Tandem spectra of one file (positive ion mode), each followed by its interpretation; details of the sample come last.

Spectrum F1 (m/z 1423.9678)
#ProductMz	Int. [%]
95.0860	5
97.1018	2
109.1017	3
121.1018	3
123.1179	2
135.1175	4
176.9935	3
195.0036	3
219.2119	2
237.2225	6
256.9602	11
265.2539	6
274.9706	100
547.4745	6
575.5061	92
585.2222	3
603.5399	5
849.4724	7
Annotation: Tentatively the lipid CL 68:4 (C77H142O17P2, [M+Na]+). Eluted at 25.0 min.
Annotated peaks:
- 95.0860 C7H11+
- 237.2225 C16H29O+
- 256.9602 C3H8NaO8P2+
- 265.2539 C18H33O+
- 274.9706 C3H10NaO9P2+

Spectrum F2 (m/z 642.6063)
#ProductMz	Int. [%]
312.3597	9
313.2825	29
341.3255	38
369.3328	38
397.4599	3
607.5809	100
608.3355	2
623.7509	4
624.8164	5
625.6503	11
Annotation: Composition C39H80NO5+; not identified further. Much of the strong signal is not assigned to this ion. Eluted at 25.2 min.

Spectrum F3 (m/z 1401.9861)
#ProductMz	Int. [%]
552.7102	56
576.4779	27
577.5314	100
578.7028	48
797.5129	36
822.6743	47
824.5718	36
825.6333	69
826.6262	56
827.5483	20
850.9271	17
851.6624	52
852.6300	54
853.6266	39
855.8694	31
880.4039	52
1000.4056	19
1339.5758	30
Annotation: Best ion formula, uncertain: C77H143O17P2+. This ion alone may not settle the call. Much of the strong signal is not assigned to this ion. Eluted at 25.0 min.

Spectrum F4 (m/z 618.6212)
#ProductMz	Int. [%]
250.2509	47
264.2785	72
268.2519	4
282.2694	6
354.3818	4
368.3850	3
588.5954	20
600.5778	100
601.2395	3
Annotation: Reads as inorganic or metal-containing ion. Eluted at 25.1 min.

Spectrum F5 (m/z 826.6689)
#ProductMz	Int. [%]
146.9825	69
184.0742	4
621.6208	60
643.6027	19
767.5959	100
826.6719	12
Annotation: C46H94NNaO7P+; most likely C46H94NO7P as [M+Na]+. No structure assigned. Likely class: Glycerophospholipids. Eluted at 25.0 min.
Annotated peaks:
- 146.9825 C2H5NaO4P+
- 621.6208 C41H81O3+
- 643.6027 C41H80NaO3+
- 767.5959 C43H85NaO7P+
- 826.6719 C46H94NNaO7P+ (precursor)

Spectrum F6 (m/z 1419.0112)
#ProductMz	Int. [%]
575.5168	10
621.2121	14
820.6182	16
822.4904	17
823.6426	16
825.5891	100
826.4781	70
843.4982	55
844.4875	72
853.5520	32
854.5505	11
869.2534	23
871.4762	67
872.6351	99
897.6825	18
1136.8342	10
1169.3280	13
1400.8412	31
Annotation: Best ion formula, uncertain: C77H146NO17P2+. Much of the strong signal is not assigned to this ion. Eluted at 25.0 min.

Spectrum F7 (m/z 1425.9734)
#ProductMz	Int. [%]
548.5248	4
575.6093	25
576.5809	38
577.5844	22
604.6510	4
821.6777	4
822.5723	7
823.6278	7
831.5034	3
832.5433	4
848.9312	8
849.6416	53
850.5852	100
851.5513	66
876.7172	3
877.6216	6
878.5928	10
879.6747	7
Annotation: Best ion formula, uncertain: C77H142NaO17P2+. What was isolated is the M+2 isotope of that ion. Eluted at 25.1 min.

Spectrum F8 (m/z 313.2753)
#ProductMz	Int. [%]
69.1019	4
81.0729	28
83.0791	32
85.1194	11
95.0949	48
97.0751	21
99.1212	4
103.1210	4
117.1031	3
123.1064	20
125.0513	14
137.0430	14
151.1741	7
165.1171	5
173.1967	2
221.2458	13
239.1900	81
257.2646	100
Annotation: Composition C19H37O3+; not identified further. This scan alone may not settle the call. Much of the strong signal is not assigned to this ion. Eluted at 25.3 min.

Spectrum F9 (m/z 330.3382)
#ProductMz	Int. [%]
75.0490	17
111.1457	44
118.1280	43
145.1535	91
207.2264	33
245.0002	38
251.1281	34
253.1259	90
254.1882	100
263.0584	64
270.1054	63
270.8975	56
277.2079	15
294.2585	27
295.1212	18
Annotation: Best ion formula, uncertain: C20H44NO2+. Much of the strong signal is not assigned to this ion. Eluted at 25.2 min.

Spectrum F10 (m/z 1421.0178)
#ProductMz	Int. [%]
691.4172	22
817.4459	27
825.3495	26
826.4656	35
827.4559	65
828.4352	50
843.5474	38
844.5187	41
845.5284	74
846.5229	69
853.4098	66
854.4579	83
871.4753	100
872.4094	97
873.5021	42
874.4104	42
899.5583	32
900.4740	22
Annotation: Best ion formula, uncertain: C77H146NO17P2+. What was isolated is the M+2 isotope of that ion. Eluted at 25.1 min.

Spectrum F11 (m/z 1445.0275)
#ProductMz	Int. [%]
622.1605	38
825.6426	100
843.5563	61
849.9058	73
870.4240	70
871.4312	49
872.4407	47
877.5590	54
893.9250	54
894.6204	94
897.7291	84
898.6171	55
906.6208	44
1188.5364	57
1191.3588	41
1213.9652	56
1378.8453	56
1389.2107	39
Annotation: Best ion formula, uncertain: C79H148NO17P2+. Much of the strong signal is not assigned to this ion. Eluted at 25.1 min.

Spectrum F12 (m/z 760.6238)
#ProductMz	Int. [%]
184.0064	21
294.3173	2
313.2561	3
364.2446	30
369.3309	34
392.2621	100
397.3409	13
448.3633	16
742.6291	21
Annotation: Best ion formula, uncertain: C43H87NO7P+. This scan alone may not settle the call. Eluted at 25.0 min.

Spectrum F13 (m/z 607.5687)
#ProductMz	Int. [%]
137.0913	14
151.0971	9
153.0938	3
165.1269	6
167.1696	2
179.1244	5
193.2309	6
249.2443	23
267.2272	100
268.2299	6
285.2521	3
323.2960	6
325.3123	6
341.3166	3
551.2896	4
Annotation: Best ion formula, uncertain: C39H75O4+. Much of the strong signal is not assigned to this ion. Eluted at 25.2 min.

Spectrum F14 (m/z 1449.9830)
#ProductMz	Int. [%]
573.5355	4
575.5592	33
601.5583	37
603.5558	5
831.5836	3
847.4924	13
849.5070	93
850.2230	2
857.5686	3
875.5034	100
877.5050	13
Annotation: Best ion formula, uncertain: C79H144NaO17P2+. This ion alone may not settle the call. Much of the strong signal is not assigned to this ion. Eluted at 25.2 min.

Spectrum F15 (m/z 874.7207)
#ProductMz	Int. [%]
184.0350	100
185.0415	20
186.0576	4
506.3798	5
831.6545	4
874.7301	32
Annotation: Best ion formula, uncertain: C50H99NO8P+. What was isolated is the M+2 isotope of that ion. Eluted at 25.2 min.

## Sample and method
Organism: Homo sapiens
MS platform: LTQ Orbitrap Velos
Treatment: viral protein N plasmid
Strain: HEK293T
Material: cells
Time: 48 h
Study: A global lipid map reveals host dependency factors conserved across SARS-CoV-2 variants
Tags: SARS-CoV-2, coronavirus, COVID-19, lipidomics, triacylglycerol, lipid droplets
